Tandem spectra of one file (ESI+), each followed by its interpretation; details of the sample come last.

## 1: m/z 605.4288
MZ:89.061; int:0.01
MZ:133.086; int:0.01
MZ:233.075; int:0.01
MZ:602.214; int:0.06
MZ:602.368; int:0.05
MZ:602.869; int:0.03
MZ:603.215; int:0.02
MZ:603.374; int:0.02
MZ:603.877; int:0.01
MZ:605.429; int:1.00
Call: Best ion formula, uncertain: C32H61O10+. This ion alone may not settle the call. RT 422 s.

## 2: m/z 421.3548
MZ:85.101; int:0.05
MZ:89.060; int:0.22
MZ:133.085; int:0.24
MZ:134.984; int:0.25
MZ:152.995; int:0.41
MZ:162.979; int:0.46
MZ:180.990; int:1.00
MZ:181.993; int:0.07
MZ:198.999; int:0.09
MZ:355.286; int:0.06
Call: Best ion formula, uncertain: C23H49O6+. Much of the strong signal is not assigned to this ion. RT 449 s.

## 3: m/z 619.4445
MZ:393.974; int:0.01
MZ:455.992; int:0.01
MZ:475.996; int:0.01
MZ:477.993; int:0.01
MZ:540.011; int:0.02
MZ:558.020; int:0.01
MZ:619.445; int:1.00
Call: Best ion formula, uncertain: C31H64NaO10+. This ion alone may not settle the call. RT 434 s.

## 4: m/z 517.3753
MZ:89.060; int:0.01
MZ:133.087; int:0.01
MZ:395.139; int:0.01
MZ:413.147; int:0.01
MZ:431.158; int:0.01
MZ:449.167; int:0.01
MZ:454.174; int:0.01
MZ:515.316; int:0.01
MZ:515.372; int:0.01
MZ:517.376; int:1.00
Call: Best ion formula, uncertain: C26H54NaO8+. This scan alone may not settle the call. RT 423 s.

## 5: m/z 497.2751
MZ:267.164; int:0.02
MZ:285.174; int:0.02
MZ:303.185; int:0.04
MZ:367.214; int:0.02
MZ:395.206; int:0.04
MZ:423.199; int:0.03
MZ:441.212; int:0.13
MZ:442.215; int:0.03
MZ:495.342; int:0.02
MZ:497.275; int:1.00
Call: C28H43NaO4P+; most likely C28H43O4P as [M+Na]+. No structure assigned. Likely class: Organic phosphoric acids and derivatives. This ion alone may not settle the call. RT 458 s.
Assigned peaks: 441.212 = C24H35NaO4P+ (loss of C4H8); 497.275 = C28H43NaO4P+ (precursor)

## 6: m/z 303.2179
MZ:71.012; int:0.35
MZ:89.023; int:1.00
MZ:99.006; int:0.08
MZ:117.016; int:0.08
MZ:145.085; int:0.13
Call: [M+H]+ of C16H30O5; best candidate, uncertain: dibutyl 2-butoxybutanedioate, CCCCOC(=O)CC(OCCCC)C(=O)OCCCC. RT 444 s.
Assigned peaks: 71.012 = C3H3O2+; 89.023 = C3H5O3+; 99.006 = C4H3O3+; 145.085 = C7H13O3+ (loss of C9H18O2)
Candidates for C16H30O5 [M+H]+, with the chance of each: dibutyl 2-butoxybutanedioate, CCCCOC(=O)CC(OCCCC)C(=O)OCCCC, p=58%; bis(2-methylpropyl) 2-(2-methylpropoxy)butanedioate, CC(C)COC(=O)CC(OCC(C)C)C(=O)OCC(C)C, p=9%; other, p=33%

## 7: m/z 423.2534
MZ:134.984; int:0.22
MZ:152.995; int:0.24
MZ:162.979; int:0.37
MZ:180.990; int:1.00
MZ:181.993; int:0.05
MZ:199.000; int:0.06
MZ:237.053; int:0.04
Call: [M+H]+ of C20H39O7P; best candidate, uncertain: dibutyl 2-dibutoxyphosphorylbutanedioate, CCCCOC(=O)CC(C(=O)OCCCC)P(=O)(OCCCC)OCCCC. RT 446 s.
Assigned peaks: 134.984 = C3H4O4P+; 152.995 = C3H6O5P+; 162.979 = C4H4O5P+; 180.990 = C4H6O6P+; 199.000 = C4H8O7P+; 237.053 = C8H14O6P+ (loss of C12H26O)
Candidates for C20H39O7P [M+H]+, with the chance of each: dibutyl 2-dibutoxyphosphorylbutanedioate, CCCCOC(=O)CC(C(=O)OCCCC)P(=O)(OCCCC)OCCCC, p=64%; other, p=36%

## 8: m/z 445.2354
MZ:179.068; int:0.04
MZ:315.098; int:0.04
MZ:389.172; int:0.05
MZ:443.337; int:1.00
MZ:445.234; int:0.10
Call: Best ion formula, uncertain: C20H39NaO7P+. Much of the strong signal is not assigned to this ion. RT 447 s.

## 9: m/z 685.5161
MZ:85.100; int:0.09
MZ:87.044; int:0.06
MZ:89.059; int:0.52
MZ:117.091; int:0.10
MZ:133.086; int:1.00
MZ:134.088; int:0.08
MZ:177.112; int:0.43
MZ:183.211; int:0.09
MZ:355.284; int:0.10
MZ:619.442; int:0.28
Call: C35H73O12+; most likely C35H72O12 as [M+H]+. No structure assigned. Likely class: Organooxygen compounds. RT 441 s.
Assigned peaks: 85.100 = C6H13+; 87.044 = C4H7O2+; 89.059 = C4H9O2+; 117.091 = C6H13O2+; 133.086 = C6H13O3+; 177.112 = C8H17O4+; 183.211 = C13H27+; 355.284 = C21H39O4+; 619.442 = C33H63O10+ (loss of C2H10O2)
Candidates for C35H72O12 [M+H]+, with the chance of each: CCCCCCCCCCCCCOCCOCCOCCOCCOCCOCCOCCOCCOCCOCCOCCO, p=42%; CC(C)CCCCCCCCCCOCCOCCOCCOCCOCCOCCOCCOCCOCCOCCOCCO, p=5%; other, p=53%

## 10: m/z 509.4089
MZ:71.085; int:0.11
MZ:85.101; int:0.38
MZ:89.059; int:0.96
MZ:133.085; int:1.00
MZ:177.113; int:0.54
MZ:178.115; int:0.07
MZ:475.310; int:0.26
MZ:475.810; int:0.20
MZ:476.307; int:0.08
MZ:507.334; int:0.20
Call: C27H57O8+; most likely C27H56O8 as [M+H]+. No structure assigned. Likely class: Organooxygen compounds. This scan alone may not settle the call. RT 435 s.
Assigned peaks: 71.085 = C5H11+; 85.101 = C6H13+
Candidates for C27H56O8 [M+H]+, with the chance of each: CCCCCCCCCCCCCOCCOCCOCCOCCOCCOCCOCCO, p=14%; CCCCCCCCCCCC(C)OCCOCCOCCOCCOCCOCCOCCO (in silico), p=6%; CC(C)CCCCCCCCCCOCCOCCOCCOCCOCCOCCOCCO, p=3%; other, p=77%

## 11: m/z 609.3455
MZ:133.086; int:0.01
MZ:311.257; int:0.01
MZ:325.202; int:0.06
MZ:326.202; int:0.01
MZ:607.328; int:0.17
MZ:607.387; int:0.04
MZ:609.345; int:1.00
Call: Best ion formula, uncertain: C34H50NaO8+. RT 443 s.

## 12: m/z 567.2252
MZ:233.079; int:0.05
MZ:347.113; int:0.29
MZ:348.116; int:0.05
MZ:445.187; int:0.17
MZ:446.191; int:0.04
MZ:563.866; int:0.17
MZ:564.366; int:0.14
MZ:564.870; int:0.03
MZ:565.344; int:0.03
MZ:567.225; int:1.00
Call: Best ion formula, uncertain: C29H36NaO10+. This scan alone may not settle the call. RT 420 s.

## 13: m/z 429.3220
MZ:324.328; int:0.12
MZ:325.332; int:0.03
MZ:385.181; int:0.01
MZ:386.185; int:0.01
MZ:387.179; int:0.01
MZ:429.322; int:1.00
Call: The ion is C24H45O6+. This scan alone may not settle the call. RT 419 s.

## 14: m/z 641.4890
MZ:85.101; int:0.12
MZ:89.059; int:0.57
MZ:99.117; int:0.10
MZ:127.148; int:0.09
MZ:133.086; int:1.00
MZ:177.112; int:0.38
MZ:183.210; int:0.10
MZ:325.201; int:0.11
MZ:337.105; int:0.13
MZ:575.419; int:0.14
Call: C33H69O11+; most likely C33H68O11 as [M+H]+. No structure assigned. Likely class: Organooxygen compounds. RT 441 s.
Assigned peaks: 85.101 = C6H13+; 89.059 = C4H9O2+; 99.117 = C7H15+; 127.148 = C9H19+; 133.086 = C6H13O3+; 177.112 = C8H17O4+; 183.210 = C13H27+; 325.201 = C18H29O5+; 575.419 = C31H59O9+ (loss of C2H10O2)
Candidates for C33H68O11 [M+H]+, with the chance of each: C13-Alcohol-10-ethoxylate, CCCCCCCCCCCCCOCCOCCOCCOCCOCCOCCOCCOCCOCCOCCO, p=44%; CC(C)CCCCCCCCCCOCCOCCOCCOCCOCCOCCOCCOCCOCCOCCO, p=5%; other, p=51%

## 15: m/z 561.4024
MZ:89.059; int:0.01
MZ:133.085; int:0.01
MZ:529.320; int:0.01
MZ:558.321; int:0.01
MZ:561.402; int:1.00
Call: Best ion formula, uncertain: C28H58NaO9+. This scan alone may not settle the call. RT 422 s.

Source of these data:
Organism or sample type: Homo sapiens
MS platform: maXis
Preparation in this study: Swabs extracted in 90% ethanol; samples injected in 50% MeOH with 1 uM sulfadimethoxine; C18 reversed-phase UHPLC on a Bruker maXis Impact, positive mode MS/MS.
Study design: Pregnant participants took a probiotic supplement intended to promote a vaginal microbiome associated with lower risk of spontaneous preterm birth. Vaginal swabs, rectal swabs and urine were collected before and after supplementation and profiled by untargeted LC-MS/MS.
Treatment: after probiotic supplement
Clinical group: pregnant
Method: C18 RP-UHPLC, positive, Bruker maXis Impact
Material: rectal swab
Data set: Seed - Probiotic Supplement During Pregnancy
Keywords: vaginal swabs, rectal swabs, urine, probiotic, pregnant
Repository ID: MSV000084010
